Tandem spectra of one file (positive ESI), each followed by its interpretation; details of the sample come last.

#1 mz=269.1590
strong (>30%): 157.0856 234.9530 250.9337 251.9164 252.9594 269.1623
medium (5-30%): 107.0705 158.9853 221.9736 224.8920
Best ion formula, uncertain: C11H25O7+. This ion alone may not settle the call. Much of the strong signal is not assigned to this ion. Retention time: 1.7 min.

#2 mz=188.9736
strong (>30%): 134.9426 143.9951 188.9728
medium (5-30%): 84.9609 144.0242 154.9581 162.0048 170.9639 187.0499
Reads as inorganic or metal-containing ion. Estimated probability 0.80. Retention time: 1.6 min.

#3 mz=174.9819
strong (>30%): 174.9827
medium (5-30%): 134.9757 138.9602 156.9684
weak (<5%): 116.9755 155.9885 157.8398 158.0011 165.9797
Reads as inorganic or metal-containing ion. Estimated probability 0.80. Retention time: 1.6 min.

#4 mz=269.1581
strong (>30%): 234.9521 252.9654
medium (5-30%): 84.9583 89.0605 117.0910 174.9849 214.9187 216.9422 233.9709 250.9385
Best ion formula, uncertain: C11H25O7+. A better scan would help confirm this. Much of the strong signal is not assigned to this ion. Retention time: 1.6 min.

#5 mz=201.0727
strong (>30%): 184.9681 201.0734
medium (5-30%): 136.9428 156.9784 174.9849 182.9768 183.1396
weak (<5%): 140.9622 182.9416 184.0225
Reads as inorganic or metal-containing ion. A better scan would help confirm this. Estimated probability 0.77. Retention time: 1.6 min.

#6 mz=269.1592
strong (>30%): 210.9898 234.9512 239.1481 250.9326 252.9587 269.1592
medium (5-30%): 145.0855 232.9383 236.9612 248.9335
Neutral losses: CH2O to 239.1481. Retention time: 1.8 min.

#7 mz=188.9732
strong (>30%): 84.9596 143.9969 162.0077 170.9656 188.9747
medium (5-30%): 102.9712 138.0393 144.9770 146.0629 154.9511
Reads as inorganic or metal-containing ion. A better scan would help confirm this. Estimated probability 0.78. Retention time: 1.5 min.

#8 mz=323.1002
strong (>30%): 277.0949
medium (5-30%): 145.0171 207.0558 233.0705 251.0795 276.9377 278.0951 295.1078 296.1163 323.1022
Best ion formula, uncertain: C18H15N2O4+. A better scan would help confirm this. Estimated probability 0.71. Retention time: 1.5 min.
Fragment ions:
207.0558 C13H7N2O+
233.0705 C15H9N2O+ (loss of C3H6O3)
251.0795 C15H11N2O2+ (loss of C3H4O2)
277.0949 C17H13N2O2+ (loss of CH2O2)
295.1078 C17H15N2O3+ (loss of CO)
323.1022 precursor

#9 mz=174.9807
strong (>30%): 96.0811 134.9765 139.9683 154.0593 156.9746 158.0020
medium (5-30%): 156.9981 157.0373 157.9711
Reads as inorganic or metal-containing ion. A better scan would help confirm this. Estimated probability 0.74. Retention time: 1.6 min.

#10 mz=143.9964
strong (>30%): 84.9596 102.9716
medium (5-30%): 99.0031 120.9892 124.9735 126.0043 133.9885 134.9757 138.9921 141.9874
Reads as inorganic or metal-containing ion. A better scan would help confirm this. Estimated probability 0.78. Retention time: 1.6 min.

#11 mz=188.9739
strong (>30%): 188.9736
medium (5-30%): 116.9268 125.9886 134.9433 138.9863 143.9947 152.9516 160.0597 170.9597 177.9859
Reads as inorganic or metal-containing ion. Estimated probability 0.80. Retention time: 1.9 min.

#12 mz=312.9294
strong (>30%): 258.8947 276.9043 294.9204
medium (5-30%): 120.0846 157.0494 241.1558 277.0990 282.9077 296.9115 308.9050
Reads as inorganic or metal-containing ion. A better scan would help confirm this. Estimated probability 0.73. Retention time: 1.7 min.

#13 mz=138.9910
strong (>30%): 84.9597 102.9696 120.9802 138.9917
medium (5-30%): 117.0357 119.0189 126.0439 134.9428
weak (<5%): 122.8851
Likely calcium adduct ion: CaCH7O5+. Estimated probability 0.79. Retention time: 1.7 min.

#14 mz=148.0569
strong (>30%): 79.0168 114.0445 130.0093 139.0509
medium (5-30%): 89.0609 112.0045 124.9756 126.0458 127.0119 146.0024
Low-mass fragments fit 89.0609 C4H9O2+. Retention time: 1.7 min.

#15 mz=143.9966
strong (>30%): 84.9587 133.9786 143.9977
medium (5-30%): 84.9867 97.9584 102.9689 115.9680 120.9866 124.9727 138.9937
Reads as inorganic or metal-containing ion. Estimated probability 0.80. Retention time: 1.6 min.

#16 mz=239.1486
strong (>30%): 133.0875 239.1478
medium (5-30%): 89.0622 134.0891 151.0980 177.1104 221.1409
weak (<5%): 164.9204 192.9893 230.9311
Likely pentaethylene glycol, OCCOCCOCCOCCOCCO (C10H22O6, [M+H]+). Likely class: Organooxygen compounds. A better scan would help confirm this. Estimated probability 0.83. Retention time: 1.7 min.
Chance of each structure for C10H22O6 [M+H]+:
pentaethylene glycol, OCCOCCOCCOCCOCCO: 83%
something else: 17%
Fragment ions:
133.0875 C6H13O3+ (piece *CCOCCOCCO)
151.0980 C6H15O4+ (piece *OCCOCCOCCO)
177.1104 C8H17O4+ (piece *CCOCCOCCOCCO)
221.1409 C10H21O5+ (loss of H2O)
239.1478 precursor

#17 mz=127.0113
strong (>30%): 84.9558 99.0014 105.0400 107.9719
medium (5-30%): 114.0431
Reads as inorganic or metal-containing ion. A better scan would help confirm this. Estimated probability 0.53. Retention time: 1.6 min.

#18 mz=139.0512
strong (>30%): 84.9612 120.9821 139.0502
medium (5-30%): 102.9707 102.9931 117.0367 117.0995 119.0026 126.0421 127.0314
Reads as inorganic or metal-containing ion. Estimated probability 0.80. Retention time: 1.8 min.

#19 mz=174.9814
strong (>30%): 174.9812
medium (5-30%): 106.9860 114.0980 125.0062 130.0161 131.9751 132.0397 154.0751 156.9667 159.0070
Reads as inorganic or metal-containing ion. A better scan would help confirm this. Estimated probability 0.76. Retention time: 1.7 min.

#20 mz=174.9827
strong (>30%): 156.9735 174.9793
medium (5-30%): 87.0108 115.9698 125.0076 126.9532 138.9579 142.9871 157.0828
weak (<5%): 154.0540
Reads as inorganic or metal-containing ion. A better scan would help confirm this. Estimated probability 0.78. Retention time: 1.6 min.

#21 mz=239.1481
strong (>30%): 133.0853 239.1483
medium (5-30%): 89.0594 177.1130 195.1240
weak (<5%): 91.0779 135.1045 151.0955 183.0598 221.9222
Likely pentaethylene glycol, OCCOCCOCCOCCOCCO (C10H22O6, [M+H]+). Likely class: Organooxygen compounds. Estimated probability 0.85. Retention time: 1.7 min.
Chance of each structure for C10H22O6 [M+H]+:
pentaethylene glycol, OCCOCCOCCOCCOCCO: 85%
something else: 15%
Fragment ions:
89.0594 C4H9O2+ (piece *CCOCCO)
133.0853 C6H13O3+ (piece *CCOCCOCCO)
151.0955 C6H15O4+ (piece *OCCOCCOCCO)
177.1130 C8H17O4+ (piece *CCOCCOCCOCCO)
195.1240 C8H19O5+ (loss of C2H4O)
239.1483 precursor

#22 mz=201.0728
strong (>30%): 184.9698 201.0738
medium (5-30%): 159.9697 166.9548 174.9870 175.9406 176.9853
Reads as inorganic or metal-containing ion. A better scan would help confirm this. Estimated probability 0.77. Retention time: 1.8 min.

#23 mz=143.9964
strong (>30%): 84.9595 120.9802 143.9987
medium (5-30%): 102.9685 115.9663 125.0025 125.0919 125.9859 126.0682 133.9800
Reads as inorganic or metal-containing ion. Estimated probability 0.80. Retention time: 1.6 min.

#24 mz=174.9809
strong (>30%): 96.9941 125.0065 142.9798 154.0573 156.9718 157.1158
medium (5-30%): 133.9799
Reads as inorganic or metal-containing ion. A better scan would help confirm this. Estimated probability 0.73. Retention time: 1.7 min.

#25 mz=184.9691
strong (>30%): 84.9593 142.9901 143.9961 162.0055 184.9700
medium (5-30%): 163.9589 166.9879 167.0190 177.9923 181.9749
Reads as inorganic or metal-containing ion. A better scan would help confirm this. Estimated probability 0.78. Retention time: 1.7 min.

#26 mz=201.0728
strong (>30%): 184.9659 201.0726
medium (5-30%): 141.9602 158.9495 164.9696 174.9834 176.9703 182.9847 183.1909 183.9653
Reads as inorganic or metal-containing ion. A better scan would help confirm this. Estimated probability 0.69. Retention time: 1.6 min.

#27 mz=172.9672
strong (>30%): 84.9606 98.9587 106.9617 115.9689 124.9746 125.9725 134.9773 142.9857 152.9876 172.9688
Reads as inorganic or metal-containing ion. A better scan would help confirm this. Estimated probability 0.78. Retention time: 1.6 min.

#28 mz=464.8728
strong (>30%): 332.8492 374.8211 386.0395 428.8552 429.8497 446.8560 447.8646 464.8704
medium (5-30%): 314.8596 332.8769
Neutral losses: 2 H2O to 428.8552. Retention time: 1.7 min.

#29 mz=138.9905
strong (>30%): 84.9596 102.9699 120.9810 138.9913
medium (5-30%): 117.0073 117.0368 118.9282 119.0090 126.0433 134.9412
Likely calcium adduct ion: CaCH7O5+. Estimated probability 0.79. Retention time: 1.6 min.

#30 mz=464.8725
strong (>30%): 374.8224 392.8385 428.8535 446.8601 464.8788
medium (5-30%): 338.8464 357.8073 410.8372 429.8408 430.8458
Neutral losses: H2O to 446.8601, 2 H2O to 428.8535, 3 H2O to 410.8372. Retention time: 1.8 min.

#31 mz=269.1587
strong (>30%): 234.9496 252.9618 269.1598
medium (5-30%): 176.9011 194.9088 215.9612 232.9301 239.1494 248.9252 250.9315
Best ion formula, uncertain: C11H25O7+. A better scan would help confirm this. Much of the strong signal is not assigned to this ion. Retention time: 1.6 min.

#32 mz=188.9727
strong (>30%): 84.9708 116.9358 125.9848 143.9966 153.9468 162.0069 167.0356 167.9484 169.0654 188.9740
Reads as inorganic or metal-containing ion. A better scan would help confirm this. Estimated probability 0.73. Retention time: 1.8 min.

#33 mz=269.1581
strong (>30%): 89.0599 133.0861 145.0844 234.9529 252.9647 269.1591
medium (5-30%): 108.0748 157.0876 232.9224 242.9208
Low-mass fragments fit 89.0599 C4H9O2+. Retention time: 1.8 min.

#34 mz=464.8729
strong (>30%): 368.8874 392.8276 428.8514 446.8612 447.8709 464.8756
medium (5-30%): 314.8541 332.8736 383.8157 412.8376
Neutral losses: H2O to 446.8612, 2 H2O to 428.8514. Retention time: 1.7 min.

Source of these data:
Species: Homo sapiens
Instrument: maXis
Material: facial skin swab
Clinical group: healthy
Extract: ethanol-water 1:1
Method: C18 reverse phase, ESI positive, maXis
Data set: Shiseido skin samples
MassIVE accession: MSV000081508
